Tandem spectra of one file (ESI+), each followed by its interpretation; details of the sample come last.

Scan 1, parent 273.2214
**ABUNDANT [>30%]** 273.221 [C19H29O+ precursor]
**LESS ABUNDANT [10-30%]** 109.065 [C7H9O+]
**LOW ABUNDANCE [<10%]** 81.071 [C6H9+], 95.086 [C7H11+], 107.086 [C8H11+], 105.070 [C8H9+], 93.071 [C7H9+], 109.102 [C8H13+], 255.211 [C19H27+ (H2O lost)], 83.086 [C6H11+], 121.102 [C9H13+], 145.101 [C11H13+], 67.055 [C5H7+], 147.117 [C11H15+]
C19H29O+; most likely C19H28O as [M+H]+. No structure assigned. Energy setting: 27.5.

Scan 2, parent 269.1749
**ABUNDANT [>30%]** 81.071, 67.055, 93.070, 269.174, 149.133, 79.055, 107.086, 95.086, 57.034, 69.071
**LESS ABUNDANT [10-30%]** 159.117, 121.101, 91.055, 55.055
Low-mass fragments fit 149.133 C11H17+, 121.101 C9H13+, 107.086 C8H11+, 95.086 C7H11+, 93.070 C7H9+, 91.055 C7H7+, 81.071 C6H9+, 79.055 C6H7+. Commonly read as 91.055 (benzyl or tropylium), though other structures fit. Formula: undetermined. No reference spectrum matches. Energy setting: 27.5.

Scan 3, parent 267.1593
**ABUNDANT [>30%]** 81.034 [C5H5O+], 267.159 [C15H23O4+ precursor]
**LESS ABUNDANT [10-30%]** 193.123 [C12H17O2+ (C3H6O2 lost)], 57.034 [C3H5O+], 95.050 [C6H7O+], 91.055 [C7H7+], 83.086 [C6H11+], 67.055 [C5H7+], 79.055 [C6H7+], 119.086 [C9H11+], 81.071 [C6H9+]
**LOW ABUNDANCE [<10%]** 105.070 [C8H9+], 129.070 [C10H9+], 175.112 [C12H15O+ (C3H8O3 lost)]
C15H23O4+; most likely C15H22O4 as [M+H]+. No structure assigned. Energy setting: 27.5.
Candidates for C15H22O4 [M+H]+, with the chance of each: O=C(CCCCCCCc1ccco1)OCC1CO1 (in silico): 0.14; not listed: 0.86

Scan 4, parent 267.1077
**ABUNDANT [>30%]** 150.055, 85.029 [C4H5O2+]
**LESS ABUNDANT [10-30%]** 145.050 [C6H9O4+], 98.976, 97.029 [C5H5O2+], 69.034 [C4H5O+], 127.039 [C6H7O3+], 59.050 [C3H7O+], 237.052, 61.029 [C2H5O2+], 56.966
**LOW ABUNDANCE [<10%]** 73.029 [C3H5O2+], 94.066, 105.034 [C7H5O+]
Best ion formula, uncertain: C10H19O8+. Energy setting: 27.5.
Candidates for C10H18O8 [M+H]+, with the chance of each: CCOC(=O)OC1C(OC)OC(CO)C(O)C1O: 0.14; O=COCCCOC1OC(CO)C(O)C(O)C1O: 0.09; CC(C)(OC1OC(CO)C(O)C(O)C1O)C(=O)O: 0.06; CCOC(=O)OCC1OC(OC)C(O)C(O)C1O: 0.05; not listed: 0.66

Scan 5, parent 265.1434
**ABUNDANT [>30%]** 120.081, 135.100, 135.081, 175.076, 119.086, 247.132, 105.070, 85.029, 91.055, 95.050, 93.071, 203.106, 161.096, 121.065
Losses from the precursor: C6H10O4 to 119.086. Low-mass fragments fit 161.096 C11H13O+, 135.081 C9H11O+, 121.065 C8H9O+, 120.081 C8H10N+, 119.086 C9H11+, 105.070 C8H9+, 95.050 C6H7O+, 93.071 C7H9+, 91.055 C7H7+, 85.029 C4H5O2+. Commonly read as 120.081 (phenylalanine immonium), 91.055 (benzyl or tropylium), though other structures fit. Formula: undetermined. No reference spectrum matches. Energy setting: 27.5.

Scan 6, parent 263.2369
**ABUNDANT [>30%]** 81.071 [C6H9+], 67.055 [C5H7+], 263.237 [C18H31O+ precursor], 95.086 [C7H11+], 109.102 [C8H13+], 245.226 [C18H29+ (H2O lost)]
**LESS ABUNDANT [10-30%]** 93.070 [C7H9+], 123.117 [C9H15+], 79.055 [C6H7+], 69.071 [C5H9+], 55.055 [C4H7+], 91.055 [C7H7+], 107.086 [C8H11+], 133.101 [C10H13+]
Ion formula C18H31O+; adduct and structure open. Likely class: Fatty Acyls. Energy setting: 27.5.

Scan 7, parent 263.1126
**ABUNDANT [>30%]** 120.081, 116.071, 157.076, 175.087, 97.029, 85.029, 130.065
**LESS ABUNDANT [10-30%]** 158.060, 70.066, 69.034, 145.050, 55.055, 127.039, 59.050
Low-mass fragments fit 157.076 C10H9N2+, 145.050 C6H9O4+, 130.065 C9H8N+, 127.039 C6H7O3+, 120.081 C8H10N+, 116.071 C5H10NO2+, 97.029 C5H5O2+, 85.029 C4H5O2+. Commonly read as 130.065 (indole methylene), 120.081 (phenylalanine immonium), though other structures fit. Formula: undetermined. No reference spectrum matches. Energy setting: 27.5.

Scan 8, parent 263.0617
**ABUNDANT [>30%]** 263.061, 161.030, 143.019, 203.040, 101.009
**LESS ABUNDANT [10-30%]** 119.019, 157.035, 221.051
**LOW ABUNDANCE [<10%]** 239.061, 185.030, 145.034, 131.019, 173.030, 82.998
Losses from the precursor: C2H2O to 221.051, C2H4O2 to 203.040, C6H10O5 to 101.009. Formula: undetermined. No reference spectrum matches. Energy setting: 27.5.

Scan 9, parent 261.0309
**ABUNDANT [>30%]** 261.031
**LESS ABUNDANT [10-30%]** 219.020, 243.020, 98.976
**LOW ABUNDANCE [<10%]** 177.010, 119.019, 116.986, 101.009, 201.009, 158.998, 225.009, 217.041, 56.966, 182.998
Losses from the precursor: H2O to 243.020, C2H2O to 219.020, CO2 to 217.041, C2H4O2 to 201.009. Formula: undetermined. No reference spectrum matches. Energy setting: 27.5.

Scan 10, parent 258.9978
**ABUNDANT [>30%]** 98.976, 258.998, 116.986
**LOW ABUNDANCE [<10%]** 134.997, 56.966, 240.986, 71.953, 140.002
Reads as inorganic or metal-containing ion. Energy setting: 27.5.

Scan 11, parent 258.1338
**ABUNDANT [>30%]** 134.045 [C4H8NO4+], 97.102 [C7H13+], 258.134 [C12H20NO5+ precursor], 55.055 [C4H7+], 88.040 [C3H6NO2+]
**LESS ABUNDANT [10-30%]** 74.024 [C2H4NO2+], 69.034 [C4H5O+], 69.071 [C5H9+], 116.035 [C4H6NO3+], 83.086 [C6H11+], 125.096 [C8H13O+]
**LOW ABUNDANCE [<10%]** 194.118 [C11H16NO2+ (CH2O2 + H2O lost)], 240.123 [C12H18NO4+ (H2O lost)], 212.129 [C11H18NO3+ (CH2O2 lost)]
C12H20NO5+; most likely C12H19NO5 as [M+H]+. No structure assigned. Likely class: Carboxylic acids and derivatives. Energy setting: 27.5.

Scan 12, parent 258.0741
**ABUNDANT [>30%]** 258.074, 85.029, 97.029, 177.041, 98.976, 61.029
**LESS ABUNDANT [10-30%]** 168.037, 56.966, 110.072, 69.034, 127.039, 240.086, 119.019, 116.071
Low-mass fragments fit 127.039 C6H7O3+, 116.071 C5H10NO2+, 110.072 C5H8N3+, 97.029 C5H5O2+, 85.029 C4H5O2+, 69.034 C4H5O+. Commonly read as 110.072 (histidine immonium), though other structures fit. Formula: undetermined. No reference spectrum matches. Energy setting: 27.5.

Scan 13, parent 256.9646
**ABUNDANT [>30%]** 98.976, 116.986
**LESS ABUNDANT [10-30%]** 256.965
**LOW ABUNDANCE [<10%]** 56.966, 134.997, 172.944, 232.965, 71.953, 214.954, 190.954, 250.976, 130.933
Reads as inorganic or metal-containing ion. Energy setting: 27.5.

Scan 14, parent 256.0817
**ABUNDANT [>30%]** 124.040 [C6H6NO2+ (*[n+]1cccc(C(=O)[O-])c1)]
**LOW ABUNDANCE [<10%]** 85.029 [C4H5O2+], 57.034 [C3H5O+], 146.081, 100.076 [C5H10NO+], 133.050 [C5H9O4+ (*C1OC(CO)C(O)C1O)], 69.034 [C4H5O+], 73.029 [C3H5O2+], 97.029, 55.019, 98.976, 61.029, 115.039, 245.052
Likely ribosylnicotinic acid, O=C([O-])c1ccc[n+](C2OC(CO)C(O)C2O)c1 (C11H14NO6, [M]+). Likely class: Organooxygen compounds. Energy setting: 27.5.
Candidates for C11H13NO6 [M]+, with the chance of each: ribosylnicotinic acid, O=C([O-])c1ccc[n+](C2OC(CO)C(O)C2O)c1: 0.81; not listed: 0.19

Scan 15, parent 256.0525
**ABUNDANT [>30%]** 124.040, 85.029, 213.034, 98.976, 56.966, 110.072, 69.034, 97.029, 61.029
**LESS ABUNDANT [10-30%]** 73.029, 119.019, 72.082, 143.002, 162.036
Formula: undetermined. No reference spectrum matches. Energy setting: 27.5.

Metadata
Organism listed for the study: Melia azedarach
MS platform: Q Exactive
Project: Reference metabolome of Melia azedarach, several tissues, redundant spectra removed
